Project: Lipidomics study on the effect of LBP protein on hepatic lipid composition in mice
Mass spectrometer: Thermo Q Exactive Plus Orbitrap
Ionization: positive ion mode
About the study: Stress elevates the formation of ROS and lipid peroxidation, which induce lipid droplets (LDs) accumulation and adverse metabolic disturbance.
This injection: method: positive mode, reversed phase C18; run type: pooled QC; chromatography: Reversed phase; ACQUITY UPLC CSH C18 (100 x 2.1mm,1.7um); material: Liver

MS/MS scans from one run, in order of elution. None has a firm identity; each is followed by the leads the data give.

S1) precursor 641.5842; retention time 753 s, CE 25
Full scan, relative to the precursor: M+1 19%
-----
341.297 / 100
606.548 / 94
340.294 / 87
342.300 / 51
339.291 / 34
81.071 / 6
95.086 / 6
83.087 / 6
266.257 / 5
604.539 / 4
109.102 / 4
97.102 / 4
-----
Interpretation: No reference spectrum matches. No formula scored well. Precursor loses H2O + NH3 to 606.548. Fragments with one fitting formula: 95.086 C7H11+, 83.087 C6H11+, 81.071 C6H9+.

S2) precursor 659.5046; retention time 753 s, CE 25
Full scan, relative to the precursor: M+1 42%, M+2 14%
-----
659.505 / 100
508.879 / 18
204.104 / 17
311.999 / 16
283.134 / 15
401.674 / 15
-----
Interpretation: Composition C39H72KO5+; not identified further. This ion alone may not settle the call.

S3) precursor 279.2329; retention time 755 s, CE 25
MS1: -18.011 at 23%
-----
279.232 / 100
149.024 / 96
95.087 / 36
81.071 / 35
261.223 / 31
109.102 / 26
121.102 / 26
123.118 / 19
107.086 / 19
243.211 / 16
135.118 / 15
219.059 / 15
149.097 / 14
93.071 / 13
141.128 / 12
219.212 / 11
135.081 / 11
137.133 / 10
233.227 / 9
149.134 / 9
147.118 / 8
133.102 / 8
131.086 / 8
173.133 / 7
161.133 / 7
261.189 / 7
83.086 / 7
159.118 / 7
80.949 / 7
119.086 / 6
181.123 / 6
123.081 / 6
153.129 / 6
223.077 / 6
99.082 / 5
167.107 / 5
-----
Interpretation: Composition C18H31O2+; not identified further. Estimated probability 1.00.
Assigned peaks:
- 279.232 = C18H31O2+ precursor
- 261.223 = C18H29O+ (H2O lost)
- 219.212 = C16H27+ (C2H4O2 lost)
- 181.123 = C11H17O2+ (C7H14 lost)
- 167.107 = C10H15O2+
- 161.133 = C12H17+
- 153.129 = C10H17O+
- 149.134 = C11H17+
- 149.097 = C10H13O+
- 147.118 = C11H15+
- 141.128 = C9H17O+
- 137.133 = C10H17+
- 135.118 = C10H15+
- 135.081 = C9H11O+
- 133.102 = C10H13+
- 131.086 = C10H11+
- 123.118 = C9H15+
- 123.081 = C8H11O+
- 121.102 = C9H13+
- 119.086 = C9H11+
- 109.102 = C8H13+
- 107.086 = C8H11+
- 99.082 = C6H11O+
- 95.087 = C7H11+
- 93.071 = C7H9+
- 83.086 = C6H11+
- 81.071 = C6H9+

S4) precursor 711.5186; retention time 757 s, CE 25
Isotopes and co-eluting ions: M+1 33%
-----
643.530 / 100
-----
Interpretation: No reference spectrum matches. Formula candidates: C39H71N2O9+ (82% of fragment height).

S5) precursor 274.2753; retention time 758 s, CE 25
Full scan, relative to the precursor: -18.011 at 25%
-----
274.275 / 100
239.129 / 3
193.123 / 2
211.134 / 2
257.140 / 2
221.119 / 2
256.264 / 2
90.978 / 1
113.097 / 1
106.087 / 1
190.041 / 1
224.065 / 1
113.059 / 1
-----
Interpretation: Ion formula probably C16H36NO2+.

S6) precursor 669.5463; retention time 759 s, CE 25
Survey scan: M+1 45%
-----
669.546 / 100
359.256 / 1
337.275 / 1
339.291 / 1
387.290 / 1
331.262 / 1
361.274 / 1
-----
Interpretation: Composition C41H74NaO5+; not identified further. Class: Glycerolipids. Estimated probability 0.94.
Assigned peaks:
- 669.546 = C41H74NaO5+ precursor
- 387.290 = C23H40NaO3+
- 361.274 = C21H38NaO3+
- 337.275 = C19H38NaO3+
- 331.262 = C20H36NaO2+

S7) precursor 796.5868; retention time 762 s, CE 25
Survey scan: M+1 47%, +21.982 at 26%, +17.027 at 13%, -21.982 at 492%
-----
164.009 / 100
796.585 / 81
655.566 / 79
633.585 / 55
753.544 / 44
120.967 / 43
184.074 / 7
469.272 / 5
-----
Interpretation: Ion formula probably C43H84NNaO8P+.

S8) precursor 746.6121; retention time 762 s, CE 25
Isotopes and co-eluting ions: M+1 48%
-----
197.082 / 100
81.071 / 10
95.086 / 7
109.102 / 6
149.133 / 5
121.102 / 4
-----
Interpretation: [M+NH4]+ of C49H76O4; a weak lead is ubiquinol-8, COc1c(O)c(C)c(CC=C(C)CCC=C(C)CCC=C(C)CCC=C(C)CCC=C(C)CCC=C(C)CCC=C(C)CCC=C(C)C)c(O)c1OC or something close to it. Estimated probability 0.52.
Ranked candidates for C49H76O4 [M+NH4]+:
- ubiquinol-8, COc1c(O)c(C)c(CC=C(C)CCC=C(C)CCC=C(C)CCC=C(C)CCC=C(C)CCC=C(C)CCC=C(C)CCC=C(C)C)c(O)c1OC (50%)
- none of these (50%)
Assigned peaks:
- 197.082 = C10H13O4+
- 149.133 = C11H17+
- 121.102 = C9H13+
- 109.102 = C8H13+
- 95.086 = C7H11+
- 81.071 = C6H9+

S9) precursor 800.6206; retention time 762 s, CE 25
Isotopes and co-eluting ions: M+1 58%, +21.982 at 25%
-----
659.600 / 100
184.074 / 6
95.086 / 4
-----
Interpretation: Composition C45H87NO8P+; not identified further.

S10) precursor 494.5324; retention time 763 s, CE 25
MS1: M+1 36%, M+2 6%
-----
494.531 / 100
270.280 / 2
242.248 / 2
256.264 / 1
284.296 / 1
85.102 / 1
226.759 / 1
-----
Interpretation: Ion formula probably C33H68NO+. This scan alone may not settle the call.

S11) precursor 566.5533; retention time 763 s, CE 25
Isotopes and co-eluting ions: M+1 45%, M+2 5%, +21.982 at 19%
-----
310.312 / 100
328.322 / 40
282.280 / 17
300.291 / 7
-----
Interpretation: Composition C36H72NO3+; not identified further.

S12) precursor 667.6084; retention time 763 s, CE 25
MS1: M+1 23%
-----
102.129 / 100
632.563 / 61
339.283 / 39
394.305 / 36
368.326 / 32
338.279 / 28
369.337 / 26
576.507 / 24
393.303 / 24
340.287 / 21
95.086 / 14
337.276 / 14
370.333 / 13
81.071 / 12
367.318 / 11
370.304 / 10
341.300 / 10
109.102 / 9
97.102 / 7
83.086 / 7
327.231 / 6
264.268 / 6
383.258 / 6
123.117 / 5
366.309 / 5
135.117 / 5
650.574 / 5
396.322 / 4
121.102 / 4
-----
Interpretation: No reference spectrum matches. No formula scored well. Fragments with one fitting formula: 123.117 C9H15+, 109.102 C8H13+, 102.129 C6H16N+, 97.102 C7H13+, 95.086 C7H11+, 83.086 C6H11+, 81.071 C6H9+.

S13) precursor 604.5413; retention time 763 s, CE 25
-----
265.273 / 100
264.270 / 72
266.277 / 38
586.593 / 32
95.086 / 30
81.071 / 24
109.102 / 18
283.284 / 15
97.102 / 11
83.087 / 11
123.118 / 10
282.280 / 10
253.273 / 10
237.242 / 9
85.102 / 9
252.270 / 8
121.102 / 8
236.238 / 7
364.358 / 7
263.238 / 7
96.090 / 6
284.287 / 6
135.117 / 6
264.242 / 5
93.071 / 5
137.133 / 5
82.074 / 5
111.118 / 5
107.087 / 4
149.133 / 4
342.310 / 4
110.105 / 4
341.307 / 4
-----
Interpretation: Ion formula probably C39H71O4+. The selected precursor is its M+1 isotope peak. The spectrum may be mixed.

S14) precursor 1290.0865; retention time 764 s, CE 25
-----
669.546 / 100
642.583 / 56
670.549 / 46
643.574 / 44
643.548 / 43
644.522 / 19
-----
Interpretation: Ion formula probably C82H145O10+. This ion alone may not settle the call. Some main peaks are unassigned, so the spectrum may be mixed.

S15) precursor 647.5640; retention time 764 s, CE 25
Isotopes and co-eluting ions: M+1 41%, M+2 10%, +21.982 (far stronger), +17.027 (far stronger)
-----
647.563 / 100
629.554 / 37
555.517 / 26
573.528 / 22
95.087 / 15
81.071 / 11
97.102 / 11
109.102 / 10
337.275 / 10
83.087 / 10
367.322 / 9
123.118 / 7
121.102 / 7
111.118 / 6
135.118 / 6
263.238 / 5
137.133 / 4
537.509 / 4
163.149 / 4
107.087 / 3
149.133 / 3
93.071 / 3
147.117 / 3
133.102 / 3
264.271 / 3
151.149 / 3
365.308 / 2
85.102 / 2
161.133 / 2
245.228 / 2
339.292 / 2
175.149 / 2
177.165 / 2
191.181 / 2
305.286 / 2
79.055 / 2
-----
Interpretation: Likely formula C41H74O5 ([M+H]+, ion C41H75O5+). Estimated probability 0.80.
Assigned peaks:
- 647.563 = C41H75O5+ precursor
- 629.554 = C41H73O4+ (H2O lost)
- 573.528 = C38H69O3+ (C3H6O2 lost)
- 555.517 = C38H67O2+ (C3H8O3 lost)
- 537.509 = C38H65O+
- 365.308 = C23H41O3+
- 339.292 = C21H39O3+
- 305.286 = C21H37O+
- 245.228 = C18H29+
- 191.181 = C14H23+
- 177.165 = C13H21+
- 175.149 = C13H19+
- 163.149 = C12H19+
- 161.133 = C12H17+
- 151.149 = C11H19+
- 149.133 = C11H17+
- 147.117 = C11H15+
- 137.133 = C10H17+
- 135.118 = C10H15+
- 133.102 = C10H13+
- 123.118 = C9H15+
- 121.102 = C9H13+
- 111.118 = C8H15+
- 109.102 = C8H13+
- 107.087 = C8H11+
- 97.102 = C7H13+
- 95.087 = C7H11+
- 93.071 = C7H9+
- 85.102 = C6H13+
- 83.087 = C6H11+
- 81.071 = C6H9+
- 79.055 = C6H7+

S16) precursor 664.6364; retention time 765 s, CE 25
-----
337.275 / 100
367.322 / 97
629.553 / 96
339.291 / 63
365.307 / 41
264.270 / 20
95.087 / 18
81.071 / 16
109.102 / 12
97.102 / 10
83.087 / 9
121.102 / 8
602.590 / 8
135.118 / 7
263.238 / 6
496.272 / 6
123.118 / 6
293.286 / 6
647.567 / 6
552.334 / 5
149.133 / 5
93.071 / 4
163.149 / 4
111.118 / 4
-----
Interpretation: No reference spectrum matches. No formula scored well. Fragments with one fitting formula: 135.118 C10H15+, 123.118 C9H15+, 121.102 C9H13+, 109.102 C8H13+, 97.102 C7H13+, 95.087 C7H11+, 83.087 C6H11+, 81.071 C6H9+. The spectrum may be mixed.
